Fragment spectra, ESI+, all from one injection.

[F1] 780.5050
219.1564 153
213.1125 238 C11H17O4+
205.1445 340 C10H21O4+
193.1314 192
191.1314 359 C12H17NO+•
177.1117 440
173.1260 165
147.1056 184 C10H13N+•
133.0899 999 C9H11N+•
89.0642 406
Assignment: Ion formula probably C41H76NNaO9P+. Retention 9.2 min.

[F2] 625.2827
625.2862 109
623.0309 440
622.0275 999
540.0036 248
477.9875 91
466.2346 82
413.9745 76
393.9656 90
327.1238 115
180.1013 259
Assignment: Ion formula probably C30H42N4NaO9+. This ion alone may not settle the call. Some main peaks are unassigned, so the spectrum may be mixed. Retention 4.6 min.

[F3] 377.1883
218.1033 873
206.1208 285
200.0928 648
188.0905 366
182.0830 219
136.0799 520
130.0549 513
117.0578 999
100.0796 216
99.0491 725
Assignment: No annotation. Retention 2.9 min.

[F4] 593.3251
463.2681 174
462.2649 999 C29H36NO4+
343.1643 113
337.2518 499
319.2408 291
303.1684 261
227.1438 147 C16H19O+
209.1287 146 C11H17N2O2+
208.0609 184 C10H10NO4+
180.1030 461 C10H14NO2+
Assignment: Ion formula probably C33H45N4O6+. This scan alone may not settle the call. Retention 5.4 min.
Ranked candidates for C33H44N4O6 [M+H]+: Urobilinogen, CCC1=C(C)C(Cc2[nH]c(Cc3[nH]c(CC4NC(=O)C(C)=C4CC)c(C)c3CCC(=O)O)c(CCC(=O)O)c2C)NC1=O: 0.29 | other: 0.71

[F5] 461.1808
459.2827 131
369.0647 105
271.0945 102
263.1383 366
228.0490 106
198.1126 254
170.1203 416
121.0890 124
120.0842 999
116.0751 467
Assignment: Not annotated. Retention 4.5 min.

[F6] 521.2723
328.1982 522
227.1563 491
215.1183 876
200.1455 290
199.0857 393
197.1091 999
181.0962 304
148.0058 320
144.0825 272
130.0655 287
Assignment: By mass alone: 130.0655 C9H8N+. Often a marker: 130.0655 (indole methylene); isomers are possible. Retention 5.1 min.

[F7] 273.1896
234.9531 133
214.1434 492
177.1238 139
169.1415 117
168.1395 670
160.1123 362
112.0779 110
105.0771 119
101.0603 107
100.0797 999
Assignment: Unassigned. Retention 3.0 min.

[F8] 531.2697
531.2722 511 precursor
529.3033 240
472.1952 174 C20H35NNaO8S+ (C3H9N lost)
450.2918 181 C22H44NO6S+ (CNNaO2 lost)
239.1207 166
180.1017 333 C10H14NO2+
148.0049 999 C2H7NNaO3S+
136.0830 151
126.0248 249 C5H6N2S+•
120.0872 175
Assignment: Ion formula probably C23H44N2NaO8S+. This ion alone may not settle the call. Retention 4.4 min.

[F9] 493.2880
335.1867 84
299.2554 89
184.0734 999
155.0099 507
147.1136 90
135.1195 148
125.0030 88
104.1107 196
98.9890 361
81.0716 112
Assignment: Not annotated. Retention 6.7 min.

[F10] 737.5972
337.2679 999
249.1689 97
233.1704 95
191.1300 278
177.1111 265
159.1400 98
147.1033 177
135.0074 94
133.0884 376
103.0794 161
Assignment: Not annotated. Retention 8.5 min.

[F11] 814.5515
207.9994 231
203.1680 201 C14H21N+•
191.1291 628 C9H19O4+
185.0801 139
184.0731 999
177.1143 352
147.1018 308 C7H15O3+
145.1227 187 C8H17O2+
133.0877 604
103.0798 153
Assignment: Ion formula probably C42H82NNaO10P+. Retention 8.9 min.

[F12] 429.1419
331.1686 999 C15H27N2O4S+ (H3PO4 lost)
261.1265 715
243.1122 171
185.1017 152
184.0961 306 C9H14NO3+
175.0522 161 C7H12O3P+
159.0607 551
142.0888 324
132.0543 157
99.0622 138
Assignment: C15H30N2O8PS+; most likely C15H29N2O8PS as [M+H]+. No structure assigned. Likely class: Carboxylic acids and derivatives. This scan alone may not settle the call. Retention 3.5 min.
Ranked candidates for C15H29N2O8PS [M+H]+: butanoyl-4'-phosphopantetheine, CCCC(=O)SCCNC(=O)CCNC(=O)C(O)C(C)(C)COP(=O)(O)O: 0.38 | other: 0.62

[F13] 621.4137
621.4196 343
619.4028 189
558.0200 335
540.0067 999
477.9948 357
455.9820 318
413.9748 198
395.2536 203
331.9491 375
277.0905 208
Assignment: Ion formula probably C30H62NaO11+. This ion alone may not settle the call. Some main peaks are unassigned, so the spectrum may be mixed. Retention 6.6 min.

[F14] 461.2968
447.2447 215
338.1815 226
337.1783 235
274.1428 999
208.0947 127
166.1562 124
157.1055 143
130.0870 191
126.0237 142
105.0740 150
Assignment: Ion formula probably C26H41N2O5+. Retention 5.2 min.

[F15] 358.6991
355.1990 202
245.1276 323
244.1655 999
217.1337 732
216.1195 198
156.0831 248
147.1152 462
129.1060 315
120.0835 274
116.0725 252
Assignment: No annotation. Retention 3.1 min.

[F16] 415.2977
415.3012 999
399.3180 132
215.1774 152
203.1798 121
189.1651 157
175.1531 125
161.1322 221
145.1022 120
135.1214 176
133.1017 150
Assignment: By mass alone: 161.1322 C12H17+, 145.1022 C11H13+, 133.1017 C10H13+. Retention 7.1 min.

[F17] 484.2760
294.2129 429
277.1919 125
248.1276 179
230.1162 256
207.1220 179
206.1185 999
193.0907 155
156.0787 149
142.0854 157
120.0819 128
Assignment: By mass alone: 120.0819 C8H10N+. Retention 3.5 min.

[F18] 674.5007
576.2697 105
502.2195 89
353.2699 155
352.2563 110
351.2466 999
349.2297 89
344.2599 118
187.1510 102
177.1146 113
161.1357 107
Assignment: Not annotated. Retention 7.0 min.

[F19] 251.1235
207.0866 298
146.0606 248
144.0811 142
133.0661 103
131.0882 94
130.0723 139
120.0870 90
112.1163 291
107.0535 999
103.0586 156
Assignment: By mass alone: 144.0811 C10H10N+. Retention 3.2 min.

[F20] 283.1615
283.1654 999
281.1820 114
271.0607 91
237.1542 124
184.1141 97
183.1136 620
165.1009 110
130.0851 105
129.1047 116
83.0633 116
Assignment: Candidate ion formulas, none certain: C14H23N2O4+, score 0.21. Retention 2.6 min.

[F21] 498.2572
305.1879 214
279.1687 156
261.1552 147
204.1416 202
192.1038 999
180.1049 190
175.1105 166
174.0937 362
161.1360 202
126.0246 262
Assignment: No annotation. Retention 4.6 min.

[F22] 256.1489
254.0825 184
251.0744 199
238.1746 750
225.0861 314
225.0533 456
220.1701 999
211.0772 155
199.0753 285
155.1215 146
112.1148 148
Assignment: No confident match or formula. Retention 3.0 min.

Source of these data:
Sample origin: Mus musculus
Instrument: maXis 4G
Study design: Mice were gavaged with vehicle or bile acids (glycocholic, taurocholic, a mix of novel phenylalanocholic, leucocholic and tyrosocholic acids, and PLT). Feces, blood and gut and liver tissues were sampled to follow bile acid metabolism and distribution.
Time: time point 1
Treatment: taurocholic acid gavage
Material: feces
Extract: methanol-water (7:3)
Study: Bile acids gavage experiment
Keywords: bile acids, mice
